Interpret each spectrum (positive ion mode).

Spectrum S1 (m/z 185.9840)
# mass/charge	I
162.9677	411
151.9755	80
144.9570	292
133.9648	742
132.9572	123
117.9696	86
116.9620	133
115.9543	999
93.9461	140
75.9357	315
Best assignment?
Reads as inorganic or metal-containing ion. (p = 0.80). tR 0.6 min.

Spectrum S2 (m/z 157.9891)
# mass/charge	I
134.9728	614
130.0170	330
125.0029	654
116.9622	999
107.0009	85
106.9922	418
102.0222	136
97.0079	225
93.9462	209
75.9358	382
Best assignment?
Reads as inorganic or metal-containing ion. (p = 0.80). tR 0.6 min.

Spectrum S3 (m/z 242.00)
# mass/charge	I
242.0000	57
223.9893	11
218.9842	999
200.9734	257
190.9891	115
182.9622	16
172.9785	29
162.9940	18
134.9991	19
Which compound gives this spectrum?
Reads as inorganic or metal-containing ion. (p = 0.80). tR 0.6 min.

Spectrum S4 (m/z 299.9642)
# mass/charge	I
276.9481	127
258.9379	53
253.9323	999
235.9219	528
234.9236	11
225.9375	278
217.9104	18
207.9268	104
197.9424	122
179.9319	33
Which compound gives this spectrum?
Reads as inorganic or metal-containing ion. (p = 0.80). tR 0.6 min.

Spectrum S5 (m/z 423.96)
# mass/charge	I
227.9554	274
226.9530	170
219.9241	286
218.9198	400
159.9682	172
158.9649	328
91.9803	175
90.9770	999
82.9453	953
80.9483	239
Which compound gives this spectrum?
Reads as inorganic or metal-containing ion. (p = 0.80). tR 0.6 min.

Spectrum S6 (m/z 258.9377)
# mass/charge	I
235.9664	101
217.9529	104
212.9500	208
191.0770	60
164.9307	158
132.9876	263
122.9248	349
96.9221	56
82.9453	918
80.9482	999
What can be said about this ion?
Reads as inorganic or metal-containing ion. (p = 0.80). tR 0.6 min.

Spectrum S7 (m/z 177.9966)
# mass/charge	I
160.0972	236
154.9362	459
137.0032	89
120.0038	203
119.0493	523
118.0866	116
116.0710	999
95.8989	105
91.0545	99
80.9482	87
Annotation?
Unassigned. tR 0.6 min.

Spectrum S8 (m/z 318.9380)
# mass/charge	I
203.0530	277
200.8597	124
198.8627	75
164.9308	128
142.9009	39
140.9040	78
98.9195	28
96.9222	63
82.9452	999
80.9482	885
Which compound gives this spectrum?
Reads as inorganic or metal-containing ion. (p = 0.80). tR 0.6 min.

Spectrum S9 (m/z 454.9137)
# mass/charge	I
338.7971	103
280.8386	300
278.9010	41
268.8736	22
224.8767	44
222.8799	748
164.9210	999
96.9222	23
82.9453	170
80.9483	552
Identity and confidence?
Reads as inorganic or metal-containing ion. (p = 0.80). tR 0.6 min.

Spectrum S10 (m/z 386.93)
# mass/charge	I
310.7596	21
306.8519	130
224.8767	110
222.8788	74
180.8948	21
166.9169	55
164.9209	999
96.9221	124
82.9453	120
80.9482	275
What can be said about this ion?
Reads as inorganic or metal-containing ion. (p = 0.65). tR 0.6 min.

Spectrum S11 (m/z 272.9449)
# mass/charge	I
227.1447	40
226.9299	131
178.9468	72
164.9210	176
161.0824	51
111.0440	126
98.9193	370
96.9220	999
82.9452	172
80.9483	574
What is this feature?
Reads as inorganic or metal-containing ion. (p = 0.80). tR 0.6 min.

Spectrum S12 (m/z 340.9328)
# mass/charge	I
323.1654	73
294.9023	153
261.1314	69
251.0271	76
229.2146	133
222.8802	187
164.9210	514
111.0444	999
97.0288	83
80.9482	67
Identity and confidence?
Reads as inorganic or metal-containing ion. This scan alone may not settle the call. (p = 0.78). tR 0.6 min.

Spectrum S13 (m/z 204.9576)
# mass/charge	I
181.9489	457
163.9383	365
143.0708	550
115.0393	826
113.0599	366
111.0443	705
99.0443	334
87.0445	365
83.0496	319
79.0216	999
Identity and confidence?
Reads as inorganic or metal-containing ion. This scan alone may not settle the call. (p = 0.78). tR 0.6 min.

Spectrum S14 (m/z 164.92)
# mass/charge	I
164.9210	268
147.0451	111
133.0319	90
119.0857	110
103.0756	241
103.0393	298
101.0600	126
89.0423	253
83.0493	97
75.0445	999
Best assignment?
No annotation. tR 0.6 min.

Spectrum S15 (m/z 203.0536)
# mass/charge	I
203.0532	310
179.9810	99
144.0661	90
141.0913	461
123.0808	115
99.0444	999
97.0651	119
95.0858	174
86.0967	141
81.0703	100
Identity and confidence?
Low-mass fragments fit 99.0444 C5H7O2+, 97.0651 C6H9O+. tR 0.6 min.

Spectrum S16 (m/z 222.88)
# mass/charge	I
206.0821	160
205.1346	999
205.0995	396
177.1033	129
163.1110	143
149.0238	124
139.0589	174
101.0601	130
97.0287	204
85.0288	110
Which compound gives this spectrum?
Unknown. tR 0.6 min.

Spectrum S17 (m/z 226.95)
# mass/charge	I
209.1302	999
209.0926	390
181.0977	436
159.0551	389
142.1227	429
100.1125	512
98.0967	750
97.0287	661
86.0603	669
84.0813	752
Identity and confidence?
Reads as inorganic or metal-containing ion. This scan alone may not settle the call. (p = 0.66). tR 0.6 min.

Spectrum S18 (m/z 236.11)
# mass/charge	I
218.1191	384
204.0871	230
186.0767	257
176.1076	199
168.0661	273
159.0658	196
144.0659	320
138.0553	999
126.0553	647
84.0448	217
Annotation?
Low-mass fragments fit 84.0448 C4H6NO+. Commonly read as 84.0448 (glutamate or glutamine fragment), though other structures fit. tR 0.7 min.

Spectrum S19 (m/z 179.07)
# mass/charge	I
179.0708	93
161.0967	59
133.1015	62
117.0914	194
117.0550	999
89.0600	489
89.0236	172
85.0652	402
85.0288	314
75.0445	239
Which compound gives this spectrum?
Low-mass fragments fit 117.0914 C6H13O2+, 117.0550 C5H9O3+, 89.0600 C4H9O2+, 89.0236 C3H5O3+, 85.0652 C5H9O+, 85.0288 C4H5O2+, 75.0445 C3H7O2+. Commonly read as 89.0600 (polyethylene glycol unit), though other structures fit. tR 0.7 min.

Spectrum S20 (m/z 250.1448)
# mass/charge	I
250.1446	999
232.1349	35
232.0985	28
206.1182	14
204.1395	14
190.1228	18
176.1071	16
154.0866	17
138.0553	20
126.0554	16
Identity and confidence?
Low-mass fragments fit 154.0866 C8H12NO2+, 138.0553 C7H8NO2+, 126.0554 C6H8NO2+. tR 0.7 min.

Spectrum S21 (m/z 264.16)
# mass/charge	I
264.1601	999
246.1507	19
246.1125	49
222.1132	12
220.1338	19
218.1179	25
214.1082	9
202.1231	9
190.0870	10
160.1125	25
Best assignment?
Low-mass fragments fit 160.1125 C11H14N+. tR 0.7 min.

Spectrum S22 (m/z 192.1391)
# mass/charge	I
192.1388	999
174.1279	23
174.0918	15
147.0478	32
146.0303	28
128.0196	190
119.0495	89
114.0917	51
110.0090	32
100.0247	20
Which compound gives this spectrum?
Low-mass fragments fit 174.1279 C12H16N+, 114.0917 C6H12NO+. tR 0.7 min.

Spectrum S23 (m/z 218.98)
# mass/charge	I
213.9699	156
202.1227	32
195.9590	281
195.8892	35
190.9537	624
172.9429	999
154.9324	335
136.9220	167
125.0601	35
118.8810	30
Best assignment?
Reads as inorganic or metal-containing ion. (p = 0.80). tR 0.7 min.

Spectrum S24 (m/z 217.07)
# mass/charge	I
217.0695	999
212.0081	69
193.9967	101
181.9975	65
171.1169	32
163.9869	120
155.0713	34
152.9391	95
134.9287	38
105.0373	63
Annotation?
Reads as inorganic or metal-containing ion. This scan alone may not settle the call. (p = 0.66). tR 0.7 min.

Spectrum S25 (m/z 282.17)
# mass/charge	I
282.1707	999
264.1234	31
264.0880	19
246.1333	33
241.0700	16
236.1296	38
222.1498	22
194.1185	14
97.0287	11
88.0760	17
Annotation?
Low-mass fragments fit 97.0287 C5H5O2+, 88.0760 C4H10NO+. tR 0.7 min.

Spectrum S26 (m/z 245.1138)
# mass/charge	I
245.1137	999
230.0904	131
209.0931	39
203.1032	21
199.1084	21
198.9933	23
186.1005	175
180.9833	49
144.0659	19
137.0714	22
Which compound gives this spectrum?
Low-mass fragments fit 144.0659 C6H10NO3+, 137.0714 C7H9N2O+. tR 0.7 min.

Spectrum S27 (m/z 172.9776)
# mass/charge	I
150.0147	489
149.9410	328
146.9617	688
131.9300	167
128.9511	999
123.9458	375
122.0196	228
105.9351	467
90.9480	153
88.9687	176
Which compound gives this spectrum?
Reads as inorganic or metal-containing ion. (p = 0.80). tR 0.8 min.

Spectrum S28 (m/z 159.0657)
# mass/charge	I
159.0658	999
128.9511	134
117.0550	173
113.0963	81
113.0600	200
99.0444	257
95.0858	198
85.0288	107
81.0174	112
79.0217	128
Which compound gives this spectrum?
Low-mass fragments fit 117.0550 C5H9O3+, 113.0600 C6H9O2+, 99.0444 C5H7O2+, 85.0288 C4H5O2+. tR 0.8 min.

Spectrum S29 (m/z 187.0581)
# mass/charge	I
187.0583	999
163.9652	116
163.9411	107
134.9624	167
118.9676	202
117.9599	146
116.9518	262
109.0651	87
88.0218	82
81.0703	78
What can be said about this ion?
No confident match or formula. tR 0.8 min.

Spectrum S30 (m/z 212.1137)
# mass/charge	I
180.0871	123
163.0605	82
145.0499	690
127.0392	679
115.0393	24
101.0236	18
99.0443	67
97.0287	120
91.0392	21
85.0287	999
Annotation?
No confident match or formula. tR 0.9 min.

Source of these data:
Source given for the study: environmental samples
Acquired on: Q Exactive
Study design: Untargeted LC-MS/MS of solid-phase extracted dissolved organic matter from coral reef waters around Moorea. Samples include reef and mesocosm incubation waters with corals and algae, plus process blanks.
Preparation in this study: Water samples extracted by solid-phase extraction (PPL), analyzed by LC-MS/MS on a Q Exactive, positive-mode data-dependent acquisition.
Extract: solid-phase extraction (PPL)
Material: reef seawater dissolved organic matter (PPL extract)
Setting: coral reef, Moorea
Study: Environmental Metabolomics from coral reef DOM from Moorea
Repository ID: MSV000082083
